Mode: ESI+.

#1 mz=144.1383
strong (>30%): 88.0752 [C4H10NO+ (C4H8 lost)] 144.1379 [C8H18NO+ (precursor)] 102.0908 [C5H12NO+ (C3H6 lost)]
medium (5-30%): 86.0595 [C4H8NO+ (C4H10 lost)] 85.0282
weak (<5%): 83.0853 [C6H11+ (C2H7NO lost)]
[M+H]+ of C8H17NO; best candidate, uncertain: Octanamide, CCCCCCCC(N)=O. Class: Fatty Acyls. Retention time: 720 s.
Possible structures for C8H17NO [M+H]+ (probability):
Octanamide, CCCCCCCC(N)=O (66%)
other (34%)

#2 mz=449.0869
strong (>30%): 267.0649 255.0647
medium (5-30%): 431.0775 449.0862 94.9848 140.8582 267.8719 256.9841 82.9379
Formula candidates: C24H17O9+, score 0.90. If C24H17O9+: assigned ions: 267.0649 C16H11O4+, 255.0647 C15H11O4+. Retention time: 725 s.

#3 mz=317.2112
strong (>30%): 137.0594 [C8H9O2+] 187.0388 229.0857 165.0542 [C9H9O3+]
medium (5-30%): 163.0387 [C9H7O3+] 109.0644 [C7H9O+] 285.0761 121.0276 [C7H5O2+] 227.1800 271.2059 153.0543 [C8H9O3+] 257.0792 155.0693 [C8H11O3+] 125.0233 [C6H5O3+] 197.0598 262.7661 312.7220 299.7716
Ion formula probably C20H29O3+. Retention time: 757 s.

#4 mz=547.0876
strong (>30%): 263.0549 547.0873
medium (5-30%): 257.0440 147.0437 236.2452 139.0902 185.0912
Formula candidates: C28H19O12+, score 0.72. The first would be C28H18O12 as [M+H]+. If C28H19O12+: main product ions: 263.0549 C13H11O6+, 257.0440 C14H9O5+, 147.0437 C9H7O2+. Retention time: 760 s.

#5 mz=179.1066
strong (>30%): 105.0694 [C8H9+ (C3H6O2 lost)] 151.0749 [C9H11O2+ (C2H4 lost)] 133.0644 [C9H9O+ (C2H6O lost)]
medium (5-30%): 179.1063 [C11H15O2+ (precursor)] 109.0647 [C7H9O+ (C4H6O lost)] 84.0043 91.0540 [C7H7+ (C4H8O2 lost)] 86.8677
Likely formula C11H14O2 ([M+H]+, ion C11H15O2+). Retention time: 858 s.
Possible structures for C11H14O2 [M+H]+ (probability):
Ethyl 3-phenylpropionate, CCOC(=O)CCc1ccccc1 (14%)
other (86%)

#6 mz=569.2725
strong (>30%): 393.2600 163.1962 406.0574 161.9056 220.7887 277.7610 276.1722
Ion formula probably C27H46KO10+. Another ion of the same compound would help confirm this. Some main peaks are unassigned, so the spectrum may be mixed. Retention time: 939 s.

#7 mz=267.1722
strong (>30%): 98.9837 [H4O4P+]
weak (<5%): 95.0853 [C7H11+] 250.1801 122.8391
Likely formula C12H27O4P ([M+H]+, ion C12H28O4P+). Class: Organic phosphoric acids and derivatives. Retention time: 941 s.
Possible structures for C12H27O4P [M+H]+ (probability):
Tributyl phosphate, CCCCOP(=O)(OCCCC)OCCCC (36%)
Triisobutyl phosphate, CC(C)COP(=O)(OCC(C)C)OCC(C)C (5%)
other (59%)

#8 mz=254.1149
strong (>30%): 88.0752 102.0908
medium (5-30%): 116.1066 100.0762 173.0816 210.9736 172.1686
Formula candidates: C9H21NO5P+, score 0.11. Small ions: 173.0816 C9H9N4+, 116.1066 C6H14NO+, 102.0908 C5H12NO+, 88.0752 C4H10NO+. Retention time: 978 s.

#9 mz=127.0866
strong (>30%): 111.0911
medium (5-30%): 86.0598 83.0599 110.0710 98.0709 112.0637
Likely formula C6H10N2O ([M+H]+, ion C6H11N2O+). Retention time: 1025 s.

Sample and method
Acquired on: Orbitrap Fusion
Preparation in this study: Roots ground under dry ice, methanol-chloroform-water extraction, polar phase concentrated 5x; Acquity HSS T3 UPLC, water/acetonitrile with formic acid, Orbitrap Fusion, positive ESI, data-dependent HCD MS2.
Sample: method: HSS T3 reversed-phase LC, positive ESI, Orbitrap Fusion; run type: pooled QC
Study: Sorghum Root Metabolomics
Tags: Sorghum, root, plant
Repository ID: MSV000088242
